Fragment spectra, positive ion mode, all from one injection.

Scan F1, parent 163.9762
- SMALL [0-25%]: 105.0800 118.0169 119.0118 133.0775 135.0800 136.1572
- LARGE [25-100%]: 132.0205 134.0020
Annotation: Likely inorganic or metal-containing ion. A better scan would help confirm this. Confidence 0.75. Eluted at 18.2 min.

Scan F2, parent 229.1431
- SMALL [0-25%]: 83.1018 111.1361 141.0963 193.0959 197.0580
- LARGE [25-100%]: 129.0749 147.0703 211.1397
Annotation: Ion formula probably C12H21O4+. A better scan would help confirm this. Some main peaks are unassigned, so the spectrum may be mixed. Eluted at 18.2 min.

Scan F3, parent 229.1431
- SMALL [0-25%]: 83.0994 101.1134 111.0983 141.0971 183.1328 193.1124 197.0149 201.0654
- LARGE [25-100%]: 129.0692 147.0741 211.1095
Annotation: Ion formula probably C12H21O4+. A better scan would help confirm this. Some main peaks are unassigned, so the spectrum may be mixed. Eluted at 18.2 min.

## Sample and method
MS platform: LTQ Orbitrap Velos (Thermo Scientific)
Preparation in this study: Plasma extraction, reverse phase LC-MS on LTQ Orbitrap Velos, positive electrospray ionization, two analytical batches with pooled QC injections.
Sample: run type: pooled QC
Data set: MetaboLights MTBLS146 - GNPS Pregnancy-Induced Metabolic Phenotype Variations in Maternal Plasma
Keywords: Homo sapiens
